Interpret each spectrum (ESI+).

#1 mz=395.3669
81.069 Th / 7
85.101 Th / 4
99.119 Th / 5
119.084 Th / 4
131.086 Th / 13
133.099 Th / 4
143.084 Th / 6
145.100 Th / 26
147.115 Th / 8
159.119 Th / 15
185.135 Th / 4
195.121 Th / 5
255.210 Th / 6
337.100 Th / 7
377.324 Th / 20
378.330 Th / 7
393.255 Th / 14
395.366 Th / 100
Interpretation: Best ion formula, uncertain: C29H47+. Eluted at 6.9 min.

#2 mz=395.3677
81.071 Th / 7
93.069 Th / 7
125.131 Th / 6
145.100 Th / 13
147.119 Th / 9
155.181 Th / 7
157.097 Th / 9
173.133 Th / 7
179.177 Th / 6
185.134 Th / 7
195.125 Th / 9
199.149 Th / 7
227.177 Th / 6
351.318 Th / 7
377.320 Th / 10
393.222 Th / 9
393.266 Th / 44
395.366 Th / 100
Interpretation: Best ion formula, uncertain: C29H47+. A better scan would help confirm this. Eluted at 7.0 min.

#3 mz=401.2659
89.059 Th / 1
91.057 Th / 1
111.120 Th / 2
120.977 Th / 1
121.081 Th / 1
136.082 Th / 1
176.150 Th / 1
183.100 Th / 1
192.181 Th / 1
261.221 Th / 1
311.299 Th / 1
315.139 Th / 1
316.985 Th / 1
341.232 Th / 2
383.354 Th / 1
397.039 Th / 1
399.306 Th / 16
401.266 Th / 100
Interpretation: The ion is C23H38NaO4+. Another ion of the same compound would help confirm this. Eluted at 7.0 min.

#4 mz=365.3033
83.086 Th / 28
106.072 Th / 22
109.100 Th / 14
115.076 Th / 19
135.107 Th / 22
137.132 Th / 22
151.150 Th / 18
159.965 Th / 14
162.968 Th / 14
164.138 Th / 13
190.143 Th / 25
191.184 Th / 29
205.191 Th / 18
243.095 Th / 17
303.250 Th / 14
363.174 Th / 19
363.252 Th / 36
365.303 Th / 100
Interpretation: The ion is C23H41O3+. A better scan would help confirm this. Eluted at 7.0 min.

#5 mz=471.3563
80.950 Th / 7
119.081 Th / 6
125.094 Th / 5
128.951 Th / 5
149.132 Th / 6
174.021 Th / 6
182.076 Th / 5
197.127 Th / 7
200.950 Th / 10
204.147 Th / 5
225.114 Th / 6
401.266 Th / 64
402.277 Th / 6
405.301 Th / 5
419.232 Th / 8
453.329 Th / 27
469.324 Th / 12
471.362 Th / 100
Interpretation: Low-mass fragments fit 149.132 C11H17+, 119.081 C4H11N2O2+. Eluted at 7.0 min.

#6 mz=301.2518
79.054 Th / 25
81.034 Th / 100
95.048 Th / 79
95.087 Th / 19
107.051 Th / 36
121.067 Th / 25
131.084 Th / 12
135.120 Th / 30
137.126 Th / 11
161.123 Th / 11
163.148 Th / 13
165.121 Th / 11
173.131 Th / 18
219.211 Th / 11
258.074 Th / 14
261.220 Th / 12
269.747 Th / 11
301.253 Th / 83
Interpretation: Best ion formula, uncertain: C21H33O+. Eluted at 7.1 min.
Peak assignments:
- 301.253: C21H33O+ precursor
- 261.220: C18H29O+ loss of C3H4
- 173.131: C13H17+ loss of C8H16O
- 163.148: C12H19+ loss of C9H14O
- 95.048: C6H7O+
- 81.034: C5H5O+
- 79.054: C6H7+
Structure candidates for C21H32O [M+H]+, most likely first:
- 0.14 2-[(1E,8Z,11Z)-heptadeca-1,8,11-trienyl]furan, CCCCCC=CCC=CCCCCCC=Cc1ccco1
- 0.06 2-heptadeca-1,3,5-trienylfuran, CCCCCCCCCCCC=CC=CC=Cc1ccco1
- 0.80 something else

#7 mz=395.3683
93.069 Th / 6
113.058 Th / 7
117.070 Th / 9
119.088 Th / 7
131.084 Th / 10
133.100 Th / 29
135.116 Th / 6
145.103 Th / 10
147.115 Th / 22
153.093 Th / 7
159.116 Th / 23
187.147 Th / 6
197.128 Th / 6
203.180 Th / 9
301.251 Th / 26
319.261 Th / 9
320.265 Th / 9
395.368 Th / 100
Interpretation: Best ion formula, uncertain: C29H47+. A better scan would help confirm this. Eluted at 7.1 min.

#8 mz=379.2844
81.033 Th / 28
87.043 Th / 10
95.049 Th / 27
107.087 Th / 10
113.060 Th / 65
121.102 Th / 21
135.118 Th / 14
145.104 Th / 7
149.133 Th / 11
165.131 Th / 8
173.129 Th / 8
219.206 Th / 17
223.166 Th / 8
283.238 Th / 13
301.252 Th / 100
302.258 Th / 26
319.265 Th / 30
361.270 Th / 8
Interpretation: Likely formula C23H38O4 ([M+H]+, ion C23H39O4+). A better scan would help confirm this. Eluted at 7.1 min.
Peak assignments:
- 301.252: C21H33O+ loss of C2H6O3
- 113.060: C6H9O2+
- 95.049: C6H7O+
- 87.043: C4H7O2+
- 81.033: C5H5O+
Structure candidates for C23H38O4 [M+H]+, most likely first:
- 0.39 Persenone A, CCCCCC=CCC=CCCCCCC=CC(=O)CC(O)COC(C)=O
- 0.61 something else

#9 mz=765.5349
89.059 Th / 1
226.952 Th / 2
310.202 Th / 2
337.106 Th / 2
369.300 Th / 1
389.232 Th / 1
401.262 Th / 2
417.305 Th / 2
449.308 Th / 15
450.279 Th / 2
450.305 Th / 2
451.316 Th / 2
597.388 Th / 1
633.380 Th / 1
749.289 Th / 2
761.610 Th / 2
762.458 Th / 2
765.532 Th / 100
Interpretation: Low-mass fragments fit 89.059 C4H9O2+. Eluted at 7.1 min.

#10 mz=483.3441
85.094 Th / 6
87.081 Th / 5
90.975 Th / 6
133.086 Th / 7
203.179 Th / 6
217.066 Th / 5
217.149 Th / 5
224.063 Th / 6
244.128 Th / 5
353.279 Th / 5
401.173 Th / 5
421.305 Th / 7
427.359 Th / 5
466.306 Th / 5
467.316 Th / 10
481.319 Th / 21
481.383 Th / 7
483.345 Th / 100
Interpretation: Best ion formula, uncertain: C31H47O4+. A better scan would help confirm this. Eluted at 7.1 min.

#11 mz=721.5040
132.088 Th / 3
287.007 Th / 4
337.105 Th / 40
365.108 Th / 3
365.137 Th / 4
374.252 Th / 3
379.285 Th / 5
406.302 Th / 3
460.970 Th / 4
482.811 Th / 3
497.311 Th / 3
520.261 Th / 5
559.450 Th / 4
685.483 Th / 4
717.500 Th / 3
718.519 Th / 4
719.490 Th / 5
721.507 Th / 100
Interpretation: Best ion formula, uncertain: C36H74NaO12+. Another ion of the same compound would help confirm this. Eluted at 7.1 min.

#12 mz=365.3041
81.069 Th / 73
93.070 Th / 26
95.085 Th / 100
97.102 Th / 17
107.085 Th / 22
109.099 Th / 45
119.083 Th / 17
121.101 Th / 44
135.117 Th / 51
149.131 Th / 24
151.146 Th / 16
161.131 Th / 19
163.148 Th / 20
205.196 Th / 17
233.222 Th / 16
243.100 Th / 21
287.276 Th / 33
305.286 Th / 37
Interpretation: The ion is C23H41O3+. A better scan would help confirm this. Eluted at 7.2 min.

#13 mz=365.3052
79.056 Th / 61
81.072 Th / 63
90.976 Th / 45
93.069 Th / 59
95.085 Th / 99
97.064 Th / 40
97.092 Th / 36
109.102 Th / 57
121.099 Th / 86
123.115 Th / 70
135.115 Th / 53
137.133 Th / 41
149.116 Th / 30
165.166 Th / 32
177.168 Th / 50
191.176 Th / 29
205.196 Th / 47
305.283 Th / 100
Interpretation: The ion is C23H41O3+. Eluted at 7.2 min.

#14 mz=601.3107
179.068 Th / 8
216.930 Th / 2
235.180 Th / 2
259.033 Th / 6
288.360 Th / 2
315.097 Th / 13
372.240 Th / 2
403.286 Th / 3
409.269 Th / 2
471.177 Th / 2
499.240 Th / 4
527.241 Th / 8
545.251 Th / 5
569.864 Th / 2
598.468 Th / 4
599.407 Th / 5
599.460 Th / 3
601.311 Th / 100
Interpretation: The ion is C28H51NaO10P+. A better scan would help confirm this. Eluted at 7.3 min.

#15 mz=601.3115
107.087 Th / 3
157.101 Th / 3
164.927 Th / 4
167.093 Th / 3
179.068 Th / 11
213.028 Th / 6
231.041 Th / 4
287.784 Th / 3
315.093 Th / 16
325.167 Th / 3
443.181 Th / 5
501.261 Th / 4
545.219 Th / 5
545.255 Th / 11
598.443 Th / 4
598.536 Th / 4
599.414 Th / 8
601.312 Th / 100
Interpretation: Best ion formula, uncertain: C28H51NaO10P+. A better scan would help confirm this. Eluted at 7.3 min.

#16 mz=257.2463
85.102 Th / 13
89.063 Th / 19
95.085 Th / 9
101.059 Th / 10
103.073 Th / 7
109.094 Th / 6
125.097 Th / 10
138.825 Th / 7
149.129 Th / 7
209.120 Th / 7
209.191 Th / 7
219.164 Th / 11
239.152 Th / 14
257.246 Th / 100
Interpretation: Likely formula C16H32O2 ([M+H]+, ion C16H33O2+). Eluted at 7.5 min.

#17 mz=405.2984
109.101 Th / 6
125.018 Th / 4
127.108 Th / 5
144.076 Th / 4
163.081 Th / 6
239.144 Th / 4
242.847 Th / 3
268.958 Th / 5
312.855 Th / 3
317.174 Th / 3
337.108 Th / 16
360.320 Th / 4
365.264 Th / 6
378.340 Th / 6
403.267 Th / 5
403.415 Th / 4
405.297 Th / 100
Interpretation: Low-mass fragments fit 144.076 C5H10N3O2+, 109.101 C8H13+. Eluted at 7.7 min.

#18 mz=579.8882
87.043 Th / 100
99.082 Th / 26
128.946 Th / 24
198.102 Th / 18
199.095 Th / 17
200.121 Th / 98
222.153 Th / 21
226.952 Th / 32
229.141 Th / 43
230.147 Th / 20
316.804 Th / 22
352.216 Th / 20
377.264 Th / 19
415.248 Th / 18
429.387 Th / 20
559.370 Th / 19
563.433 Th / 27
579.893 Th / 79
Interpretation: Low-mass fragments fit 87.043 C4H7O2+. Eluted at 7.8 min.

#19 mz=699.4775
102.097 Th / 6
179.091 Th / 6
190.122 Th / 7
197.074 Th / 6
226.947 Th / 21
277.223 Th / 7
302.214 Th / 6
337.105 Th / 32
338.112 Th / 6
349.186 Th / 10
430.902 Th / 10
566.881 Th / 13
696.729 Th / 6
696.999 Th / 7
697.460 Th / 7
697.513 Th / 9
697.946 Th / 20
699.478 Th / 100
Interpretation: Best ion formula, uncertain: C40H68NaO8+. Another ion of the same compound would help confirm this. Eluted at 7.9 min.

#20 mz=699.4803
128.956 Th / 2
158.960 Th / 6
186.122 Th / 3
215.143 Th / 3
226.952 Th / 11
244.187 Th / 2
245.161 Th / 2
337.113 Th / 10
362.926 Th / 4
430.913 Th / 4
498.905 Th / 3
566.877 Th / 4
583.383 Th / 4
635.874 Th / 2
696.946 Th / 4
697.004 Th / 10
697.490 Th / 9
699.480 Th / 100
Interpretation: Best ion formula, uncertain: C40H68NaO8+. Another ion of the same compound would help confirm this. Eluted at 7.9 min.

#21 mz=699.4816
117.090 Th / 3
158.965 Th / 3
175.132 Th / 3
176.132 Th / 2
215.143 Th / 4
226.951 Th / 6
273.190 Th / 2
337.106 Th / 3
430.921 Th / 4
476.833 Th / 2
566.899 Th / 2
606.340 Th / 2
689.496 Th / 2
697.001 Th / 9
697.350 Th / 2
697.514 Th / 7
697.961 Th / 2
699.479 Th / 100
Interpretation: Best ion formula, uncertain: C40H68NaO8+. Another ion of the same compound would help confirm this. Eluted at 8.0 min.

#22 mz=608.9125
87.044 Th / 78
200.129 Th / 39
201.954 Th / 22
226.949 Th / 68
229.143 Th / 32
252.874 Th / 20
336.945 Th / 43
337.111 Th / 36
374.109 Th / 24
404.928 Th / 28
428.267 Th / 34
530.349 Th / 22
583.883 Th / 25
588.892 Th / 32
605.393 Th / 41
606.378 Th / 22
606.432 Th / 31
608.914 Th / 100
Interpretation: Low-mass fragments fit 87.044 C4H7O2+. Eluted at 8.0 min.

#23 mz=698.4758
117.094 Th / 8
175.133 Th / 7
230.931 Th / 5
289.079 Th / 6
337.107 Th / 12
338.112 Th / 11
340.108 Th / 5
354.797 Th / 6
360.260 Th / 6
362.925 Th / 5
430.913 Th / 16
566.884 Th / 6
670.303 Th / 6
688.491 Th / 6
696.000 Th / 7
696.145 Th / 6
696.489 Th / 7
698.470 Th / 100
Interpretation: Best ion formula, uncertain: C38H69NO8P+. Eluted at 8.1 min.

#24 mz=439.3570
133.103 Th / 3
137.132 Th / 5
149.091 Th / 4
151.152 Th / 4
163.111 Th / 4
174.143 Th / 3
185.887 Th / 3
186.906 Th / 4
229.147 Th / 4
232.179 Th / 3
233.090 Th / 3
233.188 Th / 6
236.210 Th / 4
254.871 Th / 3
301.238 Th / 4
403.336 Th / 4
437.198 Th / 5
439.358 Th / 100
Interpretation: The ion is C30H47O2+. Eluted at 8.2 min.

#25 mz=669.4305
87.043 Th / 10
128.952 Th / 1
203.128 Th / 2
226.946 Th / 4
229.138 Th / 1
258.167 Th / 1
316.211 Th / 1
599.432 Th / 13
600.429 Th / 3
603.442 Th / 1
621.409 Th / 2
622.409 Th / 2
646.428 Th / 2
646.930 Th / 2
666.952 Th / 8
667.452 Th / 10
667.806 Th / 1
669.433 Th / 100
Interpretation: Low-mass fragments fit 87.043 C4H7O2+. Eluted at 8.3 min.

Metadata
Sample origin: Homo sapiens
MS platform: maXis
Sample: material: feces
Dataset: Danone fermentation study
